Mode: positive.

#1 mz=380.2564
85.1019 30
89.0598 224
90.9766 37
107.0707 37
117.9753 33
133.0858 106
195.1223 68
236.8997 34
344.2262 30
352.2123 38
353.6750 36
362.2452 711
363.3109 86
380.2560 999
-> Mass differences fit H2O to 362.2452. Likely formula C23H35NO2 ([M+Na]+, ion C23H35NNaO2+). This ion alone may not settle the call. (p = 0.80). tR 352 s.

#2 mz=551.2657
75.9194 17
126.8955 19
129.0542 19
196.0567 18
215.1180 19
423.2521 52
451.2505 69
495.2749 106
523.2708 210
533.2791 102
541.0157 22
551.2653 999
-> Mass differences fit CO to 523.2708. Fragments with one fitting formula: 129.0542 C6H9O3+. tR 369 s.

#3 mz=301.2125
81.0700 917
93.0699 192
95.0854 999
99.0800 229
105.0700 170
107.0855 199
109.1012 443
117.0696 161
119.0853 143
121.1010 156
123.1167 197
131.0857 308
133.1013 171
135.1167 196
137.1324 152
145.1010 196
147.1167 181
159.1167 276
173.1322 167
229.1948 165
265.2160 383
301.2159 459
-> Tentatively the lipid FA 18:3 (C18H30O2, [M+Na]+). This ion alone may not settle the call. (p = 0.55). tR 226 s.

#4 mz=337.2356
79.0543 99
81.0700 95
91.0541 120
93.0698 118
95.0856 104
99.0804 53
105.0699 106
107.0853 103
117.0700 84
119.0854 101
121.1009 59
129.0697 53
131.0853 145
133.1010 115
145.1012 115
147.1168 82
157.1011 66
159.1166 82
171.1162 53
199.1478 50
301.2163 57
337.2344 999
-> Fragments with one fitting formula: 145.1012 C11H13+, 133.1010 C10H13+, 131.0853 C10H11+, 107.0853 C8H11+, 105.0699 C8H9+, 95.0856 C7H11+, 93.0698 C7H9+, 91.0541 C7H7+. Tentative formulas, best first: C18H34NaO4+, score 0.12. tR 258 s.

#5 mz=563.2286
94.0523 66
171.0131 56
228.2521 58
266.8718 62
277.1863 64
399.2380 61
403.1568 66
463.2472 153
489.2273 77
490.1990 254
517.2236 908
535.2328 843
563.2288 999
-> Mass differences fit CO to 535.2328, CH2O2 to 517.2236. tR 393 s.

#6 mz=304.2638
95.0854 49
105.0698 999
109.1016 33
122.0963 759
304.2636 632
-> Main product ions: 122.0963 C8H12N+, 105.0698 C8H9+, 95.0854 C7H11+. [M+H]+ of C20H33NO; probably Phenylethylamide 303.3, CCCCCCCCCCCC(=O)NCCc1ccccc1 or a near isomer. Class: Fatty Acyls. (p = 0.78). tR 377 s.
Possible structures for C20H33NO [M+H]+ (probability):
  78% Phenylethylamide 303.3, CCCCCCCCCCCC(=O)NCCc1ccccc1
  22% not listed

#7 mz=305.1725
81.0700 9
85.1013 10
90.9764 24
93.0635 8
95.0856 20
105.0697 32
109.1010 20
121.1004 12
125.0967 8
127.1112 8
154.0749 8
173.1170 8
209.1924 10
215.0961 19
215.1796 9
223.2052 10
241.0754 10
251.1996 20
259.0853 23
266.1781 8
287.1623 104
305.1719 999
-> Mass differences fit H2O to 287.1623. Fragment formulas: 287.1623 C16H24NaO3+, 109.1010 C8H13+, 105.0697 C8H9+. Best ion formula, uncertain: C16H26NaO4+. (p = 0.79). tR 223 s.

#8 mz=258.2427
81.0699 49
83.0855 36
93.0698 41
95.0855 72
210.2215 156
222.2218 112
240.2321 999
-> Mass differences fit H2O to 240.2321, 2 H2O to 222.2218. Peaks explained: 240.2321 C15H30NO+, 210.2215 C14H28N+. Tentatively the lipid SPB 15:1;O2 (C15H31NO2, [M+H]+). (p = 0.56). tR 239 s.

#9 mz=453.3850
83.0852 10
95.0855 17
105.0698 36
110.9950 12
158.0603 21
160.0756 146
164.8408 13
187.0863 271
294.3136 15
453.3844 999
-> Fragments: 187.0863 C11H11N2O+, 160.0756 C10H10NO+, 158.0603 C10H8NO+, 105.0698 C8H9+, 95.0855 C7H11+. Best ion formula, uncertain: C30H49N2O+. (p = 0.74). tR 364 s.

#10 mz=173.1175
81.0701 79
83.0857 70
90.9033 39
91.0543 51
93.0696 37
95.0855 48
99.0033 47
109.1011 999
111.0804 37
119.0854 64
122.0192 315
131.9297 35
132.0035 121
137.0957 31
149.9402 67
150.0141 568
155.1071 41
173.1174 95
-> Mass differences fit CH2O2 + H2O to 109.1011. Likely formula C9H16O3 ([M+H]+, ion C9H17O3+). tR 231 s.

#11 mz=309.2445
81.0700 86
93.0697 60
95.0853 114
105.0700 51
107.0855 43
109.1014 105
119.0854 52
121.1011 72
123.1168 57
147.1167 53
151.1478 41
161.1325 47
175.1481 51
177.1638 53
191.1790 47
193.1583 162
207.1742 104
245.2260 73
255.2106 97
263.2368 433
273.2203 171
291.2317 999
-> Fragments with one fitting formula: 109.1014 C8H13+, 105.0700 C8H9+, 95.0853 C7H11+, 93.0697 C7H9+, 81.0700 C6H9+. tR 307 s.

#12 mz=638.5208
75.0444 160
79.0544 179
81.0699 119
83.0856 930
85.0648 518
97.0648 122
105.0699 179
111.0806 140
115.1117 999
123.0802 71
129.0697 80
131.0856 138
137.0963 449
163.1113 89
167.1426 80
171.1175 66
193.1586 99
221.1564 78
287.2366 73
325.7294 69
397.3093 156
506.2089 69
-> Fragment formulas: 115.1117 C7H15O+, 85.0648 C5H9O+, 83.0856 C6H11+. Best ion formula, uncertain: C34H72NO9+. (p = 0.70). tR 386 s.

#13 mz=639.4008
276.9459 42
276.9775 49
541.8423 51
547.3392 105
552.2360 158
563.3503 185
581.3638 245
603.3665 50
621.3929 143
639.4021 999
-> Fragments: 621.3929 C40H54NaO4+, 547.3392 C33H48NaO5+. Best ion formula, uncertain: C40H56NaO5+. tR 362 s.

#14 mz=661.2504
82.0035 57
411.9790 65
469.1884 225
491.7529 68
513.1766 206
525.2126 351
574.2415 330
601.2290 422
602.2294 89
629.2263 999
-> Mass differences fit C2H4O2 to 601.2290. Peaks explained: 629.2263 C33H33N4O9+, 601.2290 C32H33N4O8+. Best ion formula, uncertain: C34H37N4O10+. (p = 0.53). tR 347 s.

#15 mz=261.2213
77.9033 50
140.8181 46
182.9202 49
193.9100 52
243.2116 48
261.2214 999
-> Mass differences fit H2O to 243.2116. Ion formula C18H29O+; adduct and structure open. A better scan would help confirm this. tR 293 s.

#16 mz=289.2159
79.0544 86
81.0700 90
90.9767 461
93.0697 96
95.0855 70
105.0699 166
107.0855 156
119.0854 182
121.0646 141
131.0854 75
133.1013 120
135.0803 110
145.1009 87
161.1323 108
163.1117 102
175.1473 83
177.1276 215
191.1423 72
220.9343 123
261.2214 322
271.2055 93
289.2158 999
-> Mass differences fit H2O to 271.2055, CO to 261.2214. Ion formula C19H29O2+; adduct and structure open. (p = 1.00). tR 292 s.

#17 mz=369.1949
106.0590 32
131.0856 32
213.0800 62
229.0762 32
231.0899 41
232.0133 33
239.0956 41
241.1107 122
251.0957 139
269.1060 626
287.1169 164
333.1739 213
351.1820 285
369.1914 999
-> Reads as metal adduct ion. (p = 0.64). tR 218 s.

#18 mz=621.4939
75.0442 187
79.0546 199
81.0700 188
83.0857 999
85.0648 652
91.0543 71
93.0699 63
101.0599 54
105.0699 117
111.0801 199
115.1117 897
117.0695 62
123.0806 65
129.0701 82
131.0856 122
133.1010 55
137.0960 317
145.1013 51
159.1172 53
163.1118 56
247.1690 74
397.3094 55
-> Assigned ions: 115.1117 C7H15O+, 83.0857 C6H11+. Best ion formula, uncertain: C34H69O9+. (p = 0.51). tR 387 s.
Possible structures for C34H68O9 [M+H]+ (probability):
  13% 4,6,8,10,12,14,16,18,20-nonamethoxypentacos-1-ene, C=CCC(CC(CC(CC(CC(CC(CC(CC(CC(CCCCC)OC)OC)OC)OC)OC)OC)OC)OC)OC
  87% not listed

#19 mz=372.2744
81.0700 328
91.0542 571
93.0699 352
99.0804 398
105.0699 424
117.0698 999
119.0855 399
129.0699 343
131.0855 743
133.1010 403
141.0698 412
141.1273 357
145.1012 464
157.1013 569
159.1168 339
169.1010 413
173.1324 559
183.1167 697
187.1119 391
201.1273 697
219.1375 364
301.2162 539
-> Assigned ions: 201.1273 C14H17O+, 183.1167 C14H15+, 131.0855 C10H11+, 117.0698 C9H9+. Likely formula C20H34O5 ([M+NH4]+, ion C20H38NO5+). (p = 0.85). tR 231 s.
Possible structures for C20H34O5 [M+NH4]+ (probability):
  27% 13,14-dihydro-15-keto-PGF2alpha (LMFA03010027), CCCCCC(=O)CCC1C(O)CC(O)C1CC=CCCCC(=O)O
  73% not listed

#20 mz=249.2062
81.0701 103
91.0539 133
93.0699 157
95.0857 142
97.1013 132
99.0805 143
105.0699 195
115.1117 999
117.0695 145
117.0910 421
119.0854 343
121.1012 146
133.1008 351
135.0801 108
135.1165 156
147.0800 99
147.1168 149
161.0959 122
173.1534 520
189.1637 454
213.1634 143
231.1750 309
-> Peaks explained: 173.1534 C10H21O2+, 133.1008 C10H13+, 117.0910 C6H13O2+, 115.1117 C7H15O+. Likely formula C13H28O4 ([M+H]+, ion C13H29O4+). Class: Organooxygen compounds. (p = 0.89). tR 230 s.

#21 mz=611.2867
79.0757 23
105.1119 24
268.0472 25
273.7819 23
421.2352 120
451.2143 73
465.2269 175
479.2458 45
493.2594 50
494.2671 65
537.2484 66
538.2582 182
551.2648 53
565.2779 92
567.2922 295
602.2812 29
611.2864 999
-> Mass differences fit C2H4O2 to 551.2648, C5H8O4 to 479.2458. Likely formula C35H38N4O6 ([M+H]+, ion C35H39N4O6+). Class: Tetrapyrroles and derivatives. (p = 0.96). tR 310 s.
Possible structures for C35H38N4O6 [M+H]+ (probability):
  6% CCC1=C(C)C2=NC1=CC1=NC(=C(CC(=O)OC)C3=NC(=CC4=NC(=C2)C(CC)=C4C)C(C)C3CCC(=O)O)C(C(=O)O)=C1C (in silico)
  6% CCC1c2cc3[nH]c4c(c3C)C(=O)C(C(=O)O)c4c3nc(cc4[nH]c(cc(n2)C1C)c(C(C)=O)c4C)C(C)C3CCC(=O)OC
  88% not listed

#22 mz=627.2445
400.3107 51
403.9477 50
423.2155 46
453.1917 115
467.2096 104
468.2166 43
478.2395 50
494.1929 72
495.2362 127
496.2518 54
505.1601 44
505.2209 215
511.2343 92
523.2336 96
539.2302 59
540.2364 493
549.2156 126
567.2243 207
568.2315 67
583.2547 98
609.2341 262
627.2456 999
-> Mass differences fit H2O to 609.2341, CO2 to 583.2547, C2H4O2 to 567.2243. Assigned ions: 609.2341 C34H33N4O7+, 583.2547 C33H35N4O6+, 567.2243 C32H31N4O6+, 505.2209 C30H33O7+. Likely formula C34H34N4O8 ([M+H]+, ion C34H35N4O8+). Class: Tetrapyrroles and derivatives. (p = 0.85). tR 356 s.

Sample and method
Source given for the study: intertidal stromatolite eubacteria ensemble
MS platform: Q Exactive
Preparation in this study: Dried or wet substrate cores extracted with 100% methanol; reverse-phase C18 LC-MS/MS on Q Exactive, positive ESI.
This injection: material: stromatolite substrate core; method: C18 reverse phase, positive ESI, Q Exactive; time: day 2; extract: methanol (100%); core depth: bottom; setting: Middle of pool
Project: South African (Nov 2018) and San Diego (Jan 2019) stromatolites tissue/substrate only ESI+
